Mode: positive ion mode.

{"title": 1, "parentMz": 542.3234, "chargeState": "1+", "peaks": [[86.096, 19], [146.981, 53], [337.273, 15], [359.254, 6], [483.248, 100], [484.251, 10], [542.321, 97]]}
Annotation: Ion C26H50NNaO7P+, likely [M+Na]+ of C26H50NO7P; structure open. Class: Glycerophospholipids. Confidence 0.97.
Annotated peaks: 542.321 C26H50NNaO7P+ (precursor); 483.248 C23H41NaO7P+ (loss of C3H9N); 359.254 C21H36NaO3+ (loss of C5H14NO4P); 337.273 C21H37O3+; 146.981 C2H5NaO4P+; 86.096 C5H12N+

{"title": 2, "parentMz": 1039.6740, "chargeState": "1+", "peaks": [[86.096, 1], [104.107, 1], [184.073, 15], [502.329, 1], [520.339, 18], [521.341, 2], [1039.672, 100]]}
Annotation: Ion formula probably C52H101N2O14P2+.

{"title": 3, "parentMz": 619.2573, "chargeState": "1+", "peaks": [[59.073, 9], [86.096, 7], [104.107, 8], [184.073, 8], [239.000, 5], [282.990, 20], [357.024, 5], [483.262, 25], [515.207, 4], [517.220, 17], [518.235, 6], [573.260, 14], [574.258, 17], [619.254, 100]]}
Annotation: Low-mass fragments fit 104.107 C5H14NO+, 86.096 C5H12N+. Possible markers: 104.107 (choline).

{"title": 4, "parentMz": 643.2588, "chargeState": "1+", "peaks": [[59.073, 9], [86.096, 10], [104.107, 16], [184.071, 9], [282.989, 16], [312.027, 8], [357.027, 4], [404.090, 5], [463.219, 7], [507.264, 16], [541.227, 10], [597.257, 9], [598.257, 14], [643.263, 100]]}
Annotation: Low-mass fragments fit 104.107 C5H14NO+, 86.096 C5H12N+. Possible markers: 104.107 (choline).

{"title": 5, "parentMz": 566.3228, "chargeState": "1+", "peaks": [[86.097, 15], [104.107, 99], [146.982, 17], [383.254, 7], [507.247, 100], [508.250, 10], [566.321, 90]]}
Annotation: Probably LPC 20:4, C28H50NO7P, as [M+Na]+. Confidence 0.89.
Annotated peaks: 566.321 C28H50NNaO7P+ (precursor); 507.247 C25H41NaO7P+ (loss of C3H9N); 146.982 C2H5NaO4P+; 104.107 C5H14NO+; 86.097 C5H12N+

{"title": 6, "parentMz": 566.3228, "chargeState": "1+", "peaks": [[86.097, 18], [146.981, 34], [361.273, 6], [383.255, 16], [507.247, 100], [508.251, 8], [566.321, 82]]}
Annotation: Probably LPC 20:4, C28H50NO7P, as [M+Na]+. Confidence 0.86.
Annotated peaks: 566.321 C28H50NNaO7P+ (precursor); 507.247 C25H41NaO7P+ (loss of C3H9N); 361.273 C23H37O3+; 146.981 C2H5NaO4P+; 86.097 C5H12N+

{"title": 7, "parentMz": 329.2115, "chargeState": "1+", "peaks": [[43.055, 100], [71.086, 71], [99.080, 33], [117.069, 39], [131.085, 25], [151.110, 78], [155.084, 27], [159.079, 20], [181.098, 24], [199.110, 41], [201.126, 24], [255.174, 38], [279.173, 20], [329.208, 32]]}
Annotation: Ion formula probably C21H29O3+. Confidence 0.78.
Annotated peaks: 329.208 C21H29O3+ (precursor); 279.173 C20H23O+ (loss of CH6O2); 255.174 C18H23O+ (loss of C3H6O2); 201.126 C14H17O+ (loss of C7H12O2); 159.079 C11H11O+ (loss of C10H18O2); 131.085 C10H11+ (loss of C11H18O3); 117.069 C9H9+; 99.080 C6H11O+; 71.086 C5H11+; 43.055 C3H7+

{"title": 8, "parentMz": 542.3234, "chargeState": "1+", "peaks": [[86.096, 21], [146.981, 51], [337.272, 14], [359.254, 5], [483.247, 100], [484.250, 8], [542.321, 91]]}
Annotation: Ion C26H50NNaO7P+, likely [M+Na]+ of C26H50NO7P; structure open. Class: Glycerophospholipids. Confidence 0.95.
Annotated peaks: 542.321 C26H50NNaO7P+ (precursor); 483.247 C23H41NaO7P+ (loss of C3H9N); 359.254 C21H36NaO3+ (loss of C5H14NO4P); 337.272 C21H37O3+; 146.981 C2H5NaO4P+; 86.096 C5H12N+

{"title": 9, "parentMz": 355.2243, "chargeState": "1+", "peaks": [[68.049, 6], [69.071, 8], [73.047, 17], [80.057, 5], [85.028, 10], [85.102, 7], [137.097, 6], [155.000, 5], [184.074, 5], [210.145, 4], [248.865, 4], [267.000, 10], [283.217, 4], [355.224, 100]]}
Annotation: Low-mass fragments fit 85.028 C4H5O2+, 68.049 C4H6N+.

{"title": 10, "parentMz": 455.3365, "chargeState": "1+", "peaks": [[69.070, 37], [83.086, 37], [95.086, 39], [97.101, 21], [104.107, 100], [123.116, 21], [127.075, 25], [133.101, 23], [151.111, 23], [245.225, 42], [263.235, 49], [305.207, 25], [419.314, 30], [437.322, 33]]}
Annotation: Losses from the precursor: 2 H2O to 419.314. Low-mass fragments fit 151.111 C10H15O+, 133.101 C10H13+, 127.075 C7H11O2+, 123.116 C9H15+, 104.107 C5H14NO+, 97.101 C7H13+, 95.086 C7H11+, 83.086 C6H11+, 69.070 C5H9+. Possible markers: 104.107 (choline).

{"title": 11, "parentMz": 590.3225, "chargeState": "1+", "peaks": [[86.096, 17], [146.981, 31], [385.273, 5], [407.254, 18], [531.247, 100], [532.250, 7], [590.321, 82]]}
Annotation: A weak lead: LPC 22:6, C30H50NO7P, [M+Na]+. Confidence 0.61.
Annotated peaks: 590.321 C30H50NNaO7P+ (precursor); 531.247 C27H41NaO7P+ (loss of C3H9N); 385.273 C25H37O3+; 146.981 C2H5NaO4P+; 86.096 C5H12N+

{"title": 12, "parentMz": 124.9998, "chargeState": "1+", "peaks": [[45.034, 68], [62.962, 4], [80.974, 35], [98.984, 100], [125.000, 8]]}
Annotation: Ion C2H6O4P+, likely [M+H]+ of C2H5O4P; structure open. Confidence 0.74.
Possible structures (probability): O=P1(O)OCCO1 as [M+H]+, p=0.39; 2-Hydroxyethyl phosphate, O=P(O)(O)OCCO as [M+H-H2O]+, p=0.08; something else, p=0.53
Annotated peaks: 125.000 C2H6O4P+ (precursor); 98.984 H4O4P+ (loss of C2H2); 80.974 H2O3P+ (loss of C2H4O); 45.034 C2H5O+ (loss of HPO3)

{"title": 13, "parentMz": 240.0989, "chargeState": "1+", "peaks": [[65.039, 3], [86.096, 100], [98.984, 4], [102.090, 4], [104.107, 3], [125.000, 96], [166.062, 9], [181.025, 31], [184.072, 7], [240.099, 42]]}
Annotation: Tentatively C[N+](C)(C)CCOP(=O)(O)OCCC=O or a related isomer (C8H19NO5P, [M]+). Class: Organic phosphoric acids and derivatives. Confidence 0.50.
Possible structures (probability): Glycero-3-phosphocholine, C[N+](C)(C)CCOP(=O)([O-])OCC(O)CO as [M+H-H2O]+, p=0.30; C[N+](C)(C)CCOP(=O)(O)OCCC=O as [M]+, p=0.21; C[N+](C)(C)CCOP(=O)([O-])OCC1CO1 as [M+H]+, p=0.06; 2-oxopropyl 2-(trimethylazaniumyl)ethyl phosphate, CC(=O)COP(=O)([O-])OCC[N+](C)(C)C as [M]+, p=0.06; something else, p=0.37
Annotated peaks: 240.099 C8H19NO5P+ (precursor); 184.072 C5H15NO4P+ (loss of C3H4O); 181.025 C5H10O5P+ (loss of C3H9N); 166.062 C5H13NO3P+ (loss of C3H6O2); 125.000 C2H6O4P+ (loss of C6H13NO); 86.096 C5H12N+ (loss of C3H7O5P)

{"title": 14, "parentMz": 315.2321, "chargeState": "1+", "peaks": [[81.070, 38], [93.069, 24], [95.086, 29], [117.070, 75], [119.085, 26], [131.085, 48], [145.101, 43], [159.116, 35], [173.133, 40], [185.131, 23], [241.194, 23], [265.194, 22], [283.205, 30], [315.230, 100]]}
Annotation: A weak lead: FA 20:5;O methyl ester, C21H32O3, [M+H-H2O]+. Confidence 0.83.
Annotated peaks: 315.230 C21H31O2+ (precursor); 283.205 C20H27O+ (loss of CH4O); 265.194 C20H25+ (loss of CH6O2); 241.194 C18H25+ (loss of C3H6O2); 185.131 C14H17+ (loss of C7H14O2); 173.133 C13H17+ (loss of C8H14O2); 159.116 C12H15+ (loss of C9H16O2); 145.101 C11H13+ (loss of C10H18O2); 131.085 C10H11+ (loss of C11H20O2); 119.085 C9H11+ (loss of C12H20O2); 117.070 C9H9+ (loss of C12H22O2); 95.086 C7H11+; 93.069 C7H9+; 81.070 C6H9+

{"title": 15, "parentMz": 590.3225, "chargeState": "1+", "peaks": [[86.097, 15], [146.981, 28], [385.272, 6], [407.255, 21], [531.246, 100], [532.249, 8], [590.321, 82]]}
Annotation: A weak lead: LPC 22:6, C30H50NO7P, [M+Na]+. Confidence 0.63.
Annotated peaks: 590.321 C30H50NNaO7P+ (precursor); 531.246 C27H41NaO7P+ (loss of C3H9N); 385.272 C25H37O3+; 146.981 C2H5NaO4P+; 86.097 C5H12N+

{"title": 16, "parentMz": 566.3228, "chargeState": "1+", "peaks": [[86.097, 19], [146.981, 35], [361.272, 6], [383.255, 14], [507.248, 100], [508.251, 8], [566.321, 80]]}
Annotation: Probably LPC 20:4, C28H50NO7P, as [M+Na]+. Confidence 0.86.
Annotated peaks: 566.321 C28H50NNaO7P+ (precursor); 507.248 C25H41NaO7P+ (loss of C3H9N); 146.981 C2H5NaO4P+; 86.097 C5H12N+

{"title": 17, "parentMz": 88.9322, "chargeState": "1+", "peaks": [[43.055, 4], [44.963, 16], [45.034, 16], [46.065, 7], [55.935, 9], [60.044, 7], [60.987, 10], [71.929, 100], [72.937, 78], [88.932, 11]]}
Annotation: Likely inorganic or metal-containing ion. Confidence 0.80.

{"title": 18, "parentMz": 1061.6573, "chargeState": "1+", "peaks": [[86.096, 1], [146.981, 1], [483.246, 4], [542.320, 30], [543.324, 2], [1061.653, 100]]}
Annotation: Ion formula probably C52H100N2NaO14P2+.

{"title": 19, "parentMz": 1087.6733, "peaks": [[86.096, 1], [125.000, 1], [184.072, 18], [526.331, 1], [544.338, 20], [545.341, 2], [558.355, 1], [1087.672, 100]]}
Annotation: The ion is C56H101N2O14P2+.

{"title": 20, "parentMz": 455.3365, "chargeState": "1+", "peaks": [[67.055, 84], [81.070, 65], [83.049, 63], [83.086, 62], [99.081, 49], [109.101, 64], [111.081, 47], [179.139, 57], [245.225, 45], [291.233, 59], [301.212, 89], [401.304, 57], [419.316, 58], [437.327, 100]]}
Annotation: Ion formula probably C26H47O6+.

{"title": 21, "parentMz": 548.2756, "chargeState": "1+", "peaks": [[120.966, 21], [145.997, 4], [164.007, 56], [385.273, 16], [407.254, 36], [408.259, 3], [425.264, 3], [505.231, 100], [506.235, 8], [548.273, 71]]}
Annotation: A weak lead: LPE 22:6, C27H44NO7P, [M+Na]+. Confidence 0.67.
Annotated peaks: 548.273 C27H44NNaO7P+ (precursor); 505.231 C25H39NaO7P+ (loss of C2H5N); 407.254 C25H36NaO3+ (loss of C2H8NO4P); 385.273 C25H37O3+ (loss of C2H7NNaO4P); 164.007 C2H8NNaO4P+

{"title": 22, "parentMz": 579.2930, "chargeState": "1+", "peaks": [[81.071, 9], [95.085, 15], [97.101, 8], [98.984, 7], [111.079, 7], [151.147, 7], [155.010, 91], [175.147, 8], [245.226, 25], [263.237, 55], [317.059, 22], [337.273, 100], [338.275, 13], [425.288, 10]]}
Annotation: Ion formula probably C27H48O11P+. Confidence 0.80.
Annotated peaks: 425.288 C24H41O6+ (loss of C3H7O5P); 337.273 C21H37O3+; 263.237 C18H31O+; 245.226 C18H29+; 175.147 C13H19+; 155.010 C3H8O5P+; 98.984 H4O4P+; 97.101 C7H13+; 95.085 C7H11+

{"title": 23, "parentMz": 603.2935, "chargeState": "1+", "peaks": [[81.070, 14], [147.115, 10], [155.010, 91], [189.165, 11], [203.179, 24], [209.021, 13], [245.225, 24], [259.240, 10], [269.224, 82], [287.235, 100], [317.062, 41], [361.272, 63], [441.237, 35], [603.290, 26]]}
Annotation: Ion formula probably C29H48O11P+. Confidence 0.69.
Annotated peaks: 603.290 C29H48O11P+ (precursor); 361.272 C23H37O3+; 317.062 C9H18O10P+; 259.240 C19H31+; 245.225 C18H29+; 209.021 C6H10O6P+; 203.179 C15H23+; 155.010 C3H8O5P+; 81.070 C6H9+

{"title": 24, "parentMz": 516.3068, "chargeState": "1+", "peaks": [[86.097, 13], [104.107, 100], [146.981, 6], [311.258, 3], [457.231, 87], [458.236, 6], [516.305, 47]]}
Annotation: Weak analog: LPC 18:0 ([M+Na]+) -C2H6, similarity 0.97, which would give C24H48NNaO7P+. Ranked ion formulas (unconfirmed): C24H48NNaO7P+ (90% of fragment height); C28H42N3O6+ (82% of fragment height). If right, neutral C24H48NO7P, [M+Na]+. If C24H48NNaO7P+: fragment formulas: 457.231 C21H39NaO7P+, 146.981 C2H5NaO4P+, 104.107 C5H14NO+, 86.097 C5H12N+. Losses from the precursor: C3H9N to 457.231.

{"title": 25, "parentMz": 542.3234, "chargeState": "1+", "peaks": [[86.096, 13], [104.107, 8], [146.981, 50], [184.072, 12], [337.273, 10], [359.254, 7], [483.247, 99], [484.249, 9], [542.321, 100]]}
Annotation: Ion C26H50NNaO7P+, likely [M+Na]+ of C26H50NO7P; structure open. Class: Glycerophospholipids. Confidence 0.97.
Annotated peaks: 542.321 C26H50NNaO7P+ (precursor); 483.247 C23H41NaO7P+ (loss of C3H9N); 359.254 C21H36NaO3+ (loss of C5H14NO4P); 337.273 C21H37O3+; 146.981 C2H5NaO4P+; 104.107 C5H14NO+; 86.096 C5H12N+

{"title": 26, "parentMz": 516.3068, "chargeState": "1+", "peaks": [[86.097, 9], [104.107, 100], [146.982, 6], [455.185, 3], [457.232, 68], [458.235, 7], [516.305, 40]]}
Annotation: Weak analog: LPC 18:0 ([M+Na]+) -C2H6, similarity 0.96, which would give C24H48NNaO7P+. Ranked ion formulas (unconfirmed): C24H48NNaO7P+ (85% of fragment height); C28H42N3O6+ (77% of fragment height). Losses from the precursor: C3H9N to 457.232. Low-mass fragments fit 104.107 C5H14NO+, 86.097 C5H12N+. Possible markers: 104.107 (choline).

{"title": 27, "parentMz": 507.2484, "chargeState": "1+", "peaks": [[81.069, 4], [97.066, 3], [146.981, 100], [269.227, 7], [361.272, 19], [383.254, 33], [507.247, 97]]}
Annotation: Ion formula probably C25H41NaO7P+. Confidence 0.59.
Possible structures for C25H41O7P [M+Na]+ (probability): CCCCCC=CCC=CCC=CCC=CCCCC(=O)OCC(O)COP1(=O)OCCO1 (in silico), p=0.07; CCCCCC=CCC=CCC=CCC=CCCCC(=O)OC(CO)COP1(=O)OCCO1 (in silico), p=0.03; something else, p=0.90
Annotated peaks: 507.247 C25H41NaO7P+ (precursor); 383.254 C23H36NaO3+ (loss of C2H5O4P); 361.272 C23H37O3+ (loss of C2H4NaO4P); 269.227 C20H29+; 146.981 C2H5NaO4P+

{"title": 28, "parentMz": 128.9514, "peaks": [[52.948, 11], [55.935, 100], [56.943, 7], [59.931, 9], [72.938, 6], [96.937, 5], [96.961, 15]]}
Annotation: Likely inorganic or metal-containing ion. Confidence 0.80.

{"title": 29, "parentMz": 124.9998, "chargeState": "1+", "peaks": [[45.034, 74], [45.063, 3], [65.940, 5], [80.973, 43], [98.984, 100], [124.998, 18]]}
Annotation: Ion C2H6O4P+, likely [M+H]+ of C2H5O4P; structure open. Confidence 0.74.
Possible structures (probability): O=P1(O)OCCO1 as [M+H]+, p=0.39; 2-Hydroxyethyl phosphate, O=P(O)(O)OCCO as [M+H-H2O]+, p=0.08; something else, p=0.53
Annotated peaks: 98.984 H4O4P+ (loss of C2H2); 80.973 H2O3P+ (loss of C2H4O); 45.034 C2H5O+ (loss of HPO3)

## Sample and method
Sample origin: Homo sapiens
Acquired on: 6545 Q-TOF LC/MS
Data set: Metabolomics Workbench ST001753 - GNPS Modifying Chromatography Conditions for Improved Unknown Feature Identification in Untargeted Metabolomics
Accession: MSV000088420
